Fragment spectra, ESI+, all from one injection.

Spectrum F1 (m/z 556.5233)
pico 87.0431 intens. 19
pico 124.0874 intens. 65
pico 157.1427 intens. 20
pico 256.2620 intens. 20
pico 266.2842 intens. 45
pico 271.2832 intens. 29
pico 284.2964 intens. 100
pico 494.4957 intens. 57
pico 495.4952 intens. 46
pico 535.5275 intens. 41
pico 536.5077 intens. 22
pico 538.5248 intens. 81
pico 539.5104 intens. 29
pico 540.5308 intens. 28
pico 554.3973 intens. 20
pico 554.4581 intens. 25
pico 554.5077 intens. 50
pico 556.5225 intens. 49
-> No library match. Formula: undetermined. By mass alone: 87.0431 C4H7O2+. Observed at 589 s.

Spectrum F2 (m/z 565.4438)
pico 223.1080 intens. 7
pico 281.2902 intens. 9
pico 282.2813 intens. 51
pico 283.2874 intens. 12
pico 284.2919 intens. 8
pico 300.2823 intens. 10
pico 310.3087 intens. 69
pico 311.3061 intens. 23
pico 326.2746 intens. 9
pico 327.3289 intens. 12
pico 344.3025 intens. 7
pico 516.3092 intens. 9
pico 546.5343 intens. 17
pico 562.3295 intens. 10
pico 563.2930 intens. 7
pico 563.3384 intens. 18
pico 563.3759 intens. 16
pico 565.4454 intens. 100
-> Tentative composition C32H62NaO6+. This ion alone may not settle the call. Much of the strong signal is not assigned to this ion. Observed at 585 s.

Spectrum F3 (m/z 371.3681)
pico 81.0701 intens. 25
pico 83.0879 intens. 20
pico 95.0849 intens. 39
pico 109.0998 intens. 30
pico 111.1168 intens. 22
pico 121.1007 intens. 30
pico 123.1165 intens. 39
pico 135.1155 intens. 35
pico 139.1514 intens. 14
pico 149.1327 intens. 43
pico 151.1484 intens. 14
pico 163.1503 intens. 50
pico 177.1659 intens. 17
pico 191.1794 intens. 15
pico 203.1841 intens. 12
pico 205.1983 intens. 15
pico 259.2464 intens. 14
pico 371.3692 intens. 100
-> The ion is C27H47+. A better scan would help confirm this. Observed at 593 s.
Fragment ions: 371.3692 precursor | 191.1794 C14H23+ | 151.1484 C11H19+ | 149.1327 C11H17+ | 123.1165 C9H15+ | 121.1007 C9H13+ | 111.1168 C8H15+ | 95.0849 C7H11+ | 81.0701 C6H9+

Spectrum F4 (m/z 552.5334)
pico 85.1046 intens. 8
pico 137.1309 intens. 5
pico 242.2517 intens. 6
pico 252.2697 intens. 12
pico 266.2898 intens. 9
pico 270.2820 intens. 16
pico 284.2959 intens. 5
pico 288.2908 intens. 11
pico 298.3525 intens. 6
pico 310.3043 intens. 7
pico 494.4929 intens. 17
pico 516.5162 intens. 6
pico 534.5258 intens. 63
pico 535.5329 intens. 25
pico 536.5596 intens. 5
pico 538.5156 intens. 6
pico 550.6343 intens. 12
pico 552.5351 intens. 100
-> Likely the lipid Cer 35:1;O2 (C35H69NO3, [M+H]+). Observed at 588 s.
Fragment ions: 552.5351 precursor | 538.5156 C34H68NO3+ (loss of CH2) | 534.5258 C35H68NO2+ (loss of H2O) | 494.4929 C32H64NO2+ (loss of C3H6O) | 288.2908 C17H38NO2+ | 284.2959 C18H38NO+ | 252.2697 C17H34N+

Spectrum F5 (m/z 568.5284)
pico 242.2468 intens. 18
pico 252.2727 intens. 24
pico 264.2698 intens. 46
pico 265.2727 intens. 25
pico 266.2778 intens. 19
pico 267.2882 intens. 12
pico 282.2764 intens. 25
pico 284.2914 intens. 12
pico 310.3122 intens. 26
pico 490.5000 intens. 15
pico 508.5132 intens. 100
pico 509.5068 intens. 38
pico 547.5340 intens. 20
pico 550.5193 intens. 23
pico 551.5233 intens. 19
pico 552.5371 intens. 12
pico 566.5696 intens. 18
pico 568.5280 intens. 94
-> The ion is C35H70NO4+. Observed at 594 s.

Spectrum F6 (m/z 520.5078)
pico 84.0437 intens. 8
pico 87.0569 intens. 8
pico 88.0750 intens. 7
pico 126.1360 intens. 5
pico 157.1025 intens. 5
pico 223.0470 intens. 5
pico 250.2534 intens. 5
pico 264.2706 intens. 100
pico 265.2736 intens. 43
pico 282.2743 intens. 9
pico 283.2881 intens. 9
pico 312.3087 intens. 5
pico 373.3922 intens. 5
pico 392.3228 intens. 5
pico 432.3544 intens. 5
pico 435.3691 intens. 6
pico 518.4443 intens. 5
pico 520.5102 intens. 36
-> The ion is C34H66NO2+. A better scan would help confirm this. Observed at 593 s.

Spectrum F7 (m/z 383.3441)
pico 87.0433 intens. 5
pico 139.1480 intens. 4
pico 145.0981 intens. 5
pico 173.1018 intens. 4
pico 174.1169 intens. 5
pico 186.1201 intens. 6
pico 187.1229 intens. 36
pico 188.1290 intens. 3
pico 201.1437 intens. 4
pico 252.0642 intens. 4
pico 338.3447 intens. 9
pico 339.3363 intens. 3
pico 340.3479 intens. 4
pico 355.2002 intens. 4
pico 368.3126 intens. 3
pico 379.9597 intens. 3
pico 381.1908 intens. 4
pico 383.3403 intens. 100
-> Tentative composition C26H43N2+. A better scan would help confirm this. Observed at 590 s.

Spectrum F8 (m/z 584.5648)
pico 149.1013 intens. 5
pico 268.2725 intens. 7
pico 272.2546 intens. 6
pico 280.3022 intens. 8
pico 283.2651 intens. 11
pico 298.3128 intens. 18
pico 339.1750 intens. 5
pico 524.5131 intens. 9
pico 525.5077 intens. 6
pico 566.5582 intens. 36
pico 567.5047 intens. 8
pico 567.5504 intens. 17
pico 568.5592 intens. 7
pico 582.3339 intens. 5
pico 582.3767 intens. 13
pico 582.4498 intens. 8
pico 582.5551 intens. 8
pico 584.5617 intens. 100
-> The ion is C36H74NO4+. A better scan would help confirm this. Observed at 591 s.

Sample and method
Organism or sample type: Homo sapiens
Instrument: maXis impact HD
Sample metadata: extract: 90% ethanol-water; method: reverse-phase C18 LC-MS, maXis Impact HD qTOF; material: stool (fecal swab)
Title: American Gut Phase 1 - Metabolomics
